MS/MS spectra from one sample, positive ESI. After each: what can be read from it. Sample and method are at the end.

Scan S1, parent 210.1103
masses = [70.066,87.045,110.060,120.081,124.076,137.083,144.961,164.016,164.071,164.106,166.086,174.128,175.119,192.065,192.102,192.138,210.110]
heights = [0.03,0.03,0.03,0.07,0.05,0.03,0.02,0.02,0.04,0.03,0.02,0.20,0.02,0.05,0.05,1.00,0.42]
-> No formula scored well. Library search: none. Observed at 31 s.

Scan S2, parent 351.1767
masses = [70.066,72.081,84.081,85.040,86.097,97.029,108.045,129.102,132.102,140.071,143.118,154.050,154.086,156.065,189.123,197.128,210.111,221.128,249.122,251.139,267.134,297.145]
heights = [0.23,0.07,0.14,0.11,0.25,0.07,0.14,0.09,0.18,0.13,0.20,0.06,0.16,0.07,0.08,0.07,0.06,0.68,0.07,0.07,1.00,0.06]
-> Small ions: 143.118 C7H15N2O+, 140.071 C7H10NO2+, 132.102 C6H14NO2+, 129.102 C6H13N2O+, 108.045 C6H6NO+, 97.029 C5H5O2+, 86.097 C5H12N+, 85.040 C3H5N2O+, 84.081 C5H10N+, 72.081 C4H10N+, 70.066 C4H8N+. No formula scored well. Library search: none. Observed at 27 s.

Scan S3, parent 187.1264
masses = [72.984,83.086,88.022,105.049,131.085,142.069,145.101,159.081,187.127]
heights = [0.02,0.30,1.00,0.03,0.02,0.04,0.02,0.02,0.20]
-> Small ions: 83.086 C6H11+. No formula scored well. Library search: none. Observed at 17 s.

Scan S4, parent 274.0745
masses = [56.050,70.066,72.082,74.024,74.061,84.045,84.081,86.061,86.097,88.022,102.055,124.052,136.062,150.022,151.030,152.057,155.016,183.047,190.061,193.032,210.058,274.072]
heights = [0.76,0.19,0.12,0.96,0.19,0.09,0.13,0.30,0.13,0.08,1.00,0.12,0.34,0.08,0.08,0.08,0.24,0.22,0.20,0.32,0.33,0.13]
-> Small ions: 102.055 C4H8NO2+, 86.097 C5H12N+, 86.061 C4H8NO+, 84.081 C5H10N+, 84.045 C4H6NO+, 74.061 C3H8NO+, 74.024 C2H4NO2+, 72.082 C4H10N+, 70.066 C4H8N+. No formula scored well. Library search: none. Observed at 24 s.

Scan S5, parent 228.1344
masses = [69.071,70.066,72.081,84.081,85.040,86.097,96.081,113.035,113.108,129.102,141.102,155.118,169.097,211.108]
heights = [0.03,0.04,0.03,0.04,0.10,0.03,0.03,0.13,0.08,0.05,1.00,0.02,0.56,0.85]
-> Small ions: 113.108 C6H13N2+, 113.035 C4H5N2O2+, 85.040 C3H5N2O+. No formula scored well. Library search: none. Observed at 30 s.

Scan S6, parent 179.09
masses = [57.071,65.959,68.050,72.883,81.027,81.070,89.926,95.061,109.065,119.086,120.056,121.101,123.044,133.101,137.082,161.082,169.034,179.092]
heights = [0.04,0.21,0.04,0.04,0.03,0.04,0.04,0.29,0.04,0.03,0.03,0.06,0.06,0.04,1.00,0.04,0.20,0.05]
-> Small ions: 137.082 C6H9N4+, 121.101 C9H13+, 95.061 C5H7N2+. No formula scored well. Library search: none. Observed at 4 s.

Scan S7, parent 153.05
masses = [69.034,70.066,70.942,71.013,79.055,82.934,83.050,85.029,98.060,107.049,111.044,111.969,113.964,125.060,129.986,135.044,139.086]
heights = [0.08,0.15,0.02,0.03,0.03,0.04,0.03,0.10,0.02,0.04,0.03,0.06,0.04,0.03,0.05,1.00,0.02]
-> Small ions: 85.029 C4H5O2+. No formula scored well. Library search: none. Observed at 21 s.

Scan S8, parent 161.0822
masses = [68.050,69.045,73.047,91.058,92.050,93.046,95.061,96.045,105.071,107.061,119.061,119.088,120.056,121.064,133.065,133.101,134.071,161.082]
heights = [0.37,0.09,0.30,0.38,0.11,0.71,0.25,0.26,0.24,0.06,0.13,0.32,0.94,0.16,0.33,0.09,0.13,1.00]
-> Small ions: 134.071 C7H8N3+, 120.056 C6H6N3+, 119.061 C7H7N2+, 107.061 C6H7N2+, 96.045 C5H6NO+, 93.046 C5H5N2+, 92.050 C6H6N+, 69.045 C3H5N2+, 68.050 C4H6N+. No formula scored well. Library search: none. Observed at 3 s.

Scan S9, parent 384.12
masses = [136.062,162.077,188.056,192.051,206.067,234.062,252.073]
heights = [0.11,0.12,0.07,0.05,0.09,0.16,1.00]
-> No formula scored well. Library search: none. Observed at 28 s.

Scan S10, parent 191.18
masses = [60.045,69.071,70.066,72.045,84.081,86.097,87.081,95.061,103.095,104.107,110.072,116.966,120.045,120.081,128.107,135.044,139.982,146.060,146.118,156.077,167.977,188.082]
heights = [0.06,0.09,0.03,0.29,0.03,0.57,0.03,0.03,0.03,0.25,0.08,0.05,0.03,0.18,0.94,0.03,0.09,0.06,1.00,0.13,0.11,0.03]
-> Small ions: 69.071 C5H9+. No formula scored well. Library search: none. Observed at 23 s.

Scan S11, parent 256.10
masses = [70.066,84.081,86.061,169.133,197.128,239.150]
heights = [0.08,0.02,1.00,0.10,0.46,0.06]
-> Small ions: 86.061 C4H8NO+, 70.066 C4H8N+. No formula scored well. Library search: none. Observed at 23 s.

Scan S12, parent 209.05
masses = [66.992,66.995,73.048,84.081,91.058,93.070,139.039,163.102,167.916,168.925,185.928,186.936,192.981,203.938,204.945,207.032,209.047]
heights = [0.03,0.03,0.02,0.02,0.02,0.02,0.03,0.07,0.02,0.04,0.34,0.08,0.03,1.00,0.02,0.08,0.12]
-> Reads as inorganic or metal-containing ion. Observed at 19 s.

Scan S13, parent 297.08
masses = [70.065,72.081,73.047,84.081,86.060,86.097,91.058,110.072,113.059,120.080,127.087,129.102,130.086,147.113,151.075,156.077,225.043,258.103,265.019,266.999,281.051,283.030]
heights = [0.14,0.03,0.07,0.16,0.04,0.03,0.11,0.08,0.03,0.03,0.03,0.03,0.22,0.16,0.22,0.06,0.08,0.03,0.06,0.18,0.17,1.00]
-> Small ions: 156.077 C6H10N3O2+, 110.072 C5H8N3+, 84.081 C5H10N+, 70.065 C4H8N+. No formula scored well. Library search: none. Observed at 27 s.

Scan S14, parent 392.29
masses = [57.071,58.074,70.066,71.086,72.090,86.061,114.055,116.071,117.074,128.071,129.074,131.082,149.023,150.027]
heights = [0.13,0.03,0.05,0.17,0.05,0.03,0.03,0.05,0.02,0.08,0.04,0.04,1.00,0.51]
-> Small ions: 128.071 C6H10NO2+, 116.071 C5H10NO2+, 71.086 C5H11+. No formula scored well. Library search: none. Observed at 20 s.

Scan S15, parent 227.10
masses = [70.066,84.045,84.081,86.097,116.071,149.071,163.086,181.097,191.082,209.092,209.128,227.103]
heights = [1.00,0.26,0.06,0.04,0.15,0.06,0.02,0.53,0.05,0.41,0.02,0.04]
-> Small ions: 116.071 C5H10NO2+, 84.081 C5H10N+, 84.045 C4H6NO+, 70.066 C4H8N+. No formula scored well. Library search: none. Observed at 26 s.

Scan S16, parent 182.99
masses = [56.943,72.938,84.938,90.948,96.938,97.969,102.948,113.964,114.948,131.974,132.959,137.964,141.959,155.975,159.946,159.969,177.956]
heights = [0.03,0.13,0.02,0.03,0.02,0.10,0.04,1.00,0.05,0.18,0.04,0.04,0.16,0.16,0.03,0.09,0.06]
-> Reads as inorganic or metal-containing ion. Observed at 19 s.

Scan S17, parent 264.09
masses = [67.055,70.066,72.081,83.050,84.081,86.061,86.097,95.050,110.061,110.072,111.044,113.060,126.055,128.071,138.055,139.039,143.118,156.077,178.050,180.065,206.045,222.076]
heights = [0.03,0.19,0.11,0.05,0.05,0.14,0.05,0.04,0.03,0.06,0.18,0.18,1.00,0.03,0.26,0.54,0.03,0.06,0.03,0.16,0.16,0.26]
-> Small ions: 126.055 C6H8NO2+, 113.060 C6H9O2+, 111.044 C6H7O2+, 110.072 C5H8N3+, 86.061 C4H8NO+, 84.081 C5H10N+, 72.081 C4H10N+, 70.066 C4H8N+. No formula scored well. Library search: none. Observed at 27 s.

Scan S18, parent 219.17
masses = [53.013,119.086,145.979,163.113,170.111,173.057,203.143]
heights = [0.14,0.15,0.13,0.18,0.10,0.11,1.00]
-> No formula scored well. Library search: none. Observed at 7 s.

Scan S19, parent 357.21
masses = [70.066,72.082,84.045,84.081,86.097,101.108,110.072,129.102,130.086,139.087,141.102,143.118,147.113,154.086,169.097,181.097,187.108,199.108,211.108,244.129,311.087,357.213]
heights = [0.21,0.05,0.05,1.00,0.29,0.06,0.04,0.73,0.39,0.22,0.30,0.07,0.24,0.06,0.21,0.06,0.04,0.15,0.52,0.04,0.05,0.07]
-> Small ions: 130.086 C6H12NO2+, 129.102 C6H13N2O+, 101.108 C5H13N2+, 86.097 C5H12N+, 84.081 C5H10N+, 84.045 C4H6NO+, 70.066 C4H8N+. No formula scored well. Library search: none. Observed at 25 s.

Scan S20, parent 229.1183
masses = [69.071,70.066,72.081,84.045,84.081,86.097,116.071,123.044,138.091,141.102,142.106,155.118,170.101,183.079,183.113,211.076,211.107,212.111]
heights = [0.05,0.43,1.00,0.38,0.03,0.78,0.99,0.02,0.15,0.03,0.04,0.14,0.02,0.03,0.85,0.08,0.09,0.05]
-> Small ions: 116.071 C5H10NO2+, 86.097 C5H12N+, 84.045 C4H6NO+, 72.081 C4H10N+, 70.066 C4H8N+. No formula scored well. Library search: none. Observed at 32 s.

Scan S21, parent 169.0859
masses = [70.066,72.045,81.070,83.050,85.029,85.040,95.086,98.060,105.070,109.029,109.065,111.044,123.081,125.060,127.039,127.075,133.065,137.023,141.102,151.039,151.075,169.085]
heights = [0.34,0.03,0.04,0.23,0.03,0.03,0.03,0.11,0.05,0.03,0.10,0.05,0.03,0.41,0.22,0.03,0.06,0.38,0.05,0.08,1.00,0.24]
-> Small ions: 127.039 C6H7O3+, 125.060 C7H9O2+, 111.044 C6H7O2+, 109.065 C7H9O+, 105.070 C8H9+, 98.060 C5H8NO+, 83.050 C5H7O+. No formula scored well. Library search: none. Observed at 29 s.

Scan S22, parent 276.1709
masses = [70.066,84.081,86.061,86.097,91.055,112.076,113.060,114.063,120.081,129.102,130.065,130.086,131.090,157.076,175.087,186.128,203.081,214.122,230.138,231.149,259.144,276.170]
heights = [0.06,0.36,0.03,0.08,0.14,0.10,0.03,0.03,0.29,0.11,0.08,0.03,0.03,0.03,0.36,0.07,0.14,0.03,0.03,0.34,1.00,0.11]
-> Small ions: 130.065 C9H8N+, 129.102 C6H13N2O+, 120.081 C8H10N+, 112.076 C6H10NO+, 91.055 C7H7+, 86.097 C5H12N+, 84.081 C5H10N+, 70.066 C4H8N+. No formula scored well. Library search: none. Observed at 28 s.

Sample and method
Sample origin: Penicillium sp.
Instrument: Q-Exactive Plus
Preparation in this study: Q-Exactive Plus, data-dependent MS2, positive mode.
Method: Q-Exactive Plus, ddMS2, positive mode
Medium: potato dextrose broth, SPE-depleted
Data set: Penicillium sp SPE DepletedMedia
MassIVE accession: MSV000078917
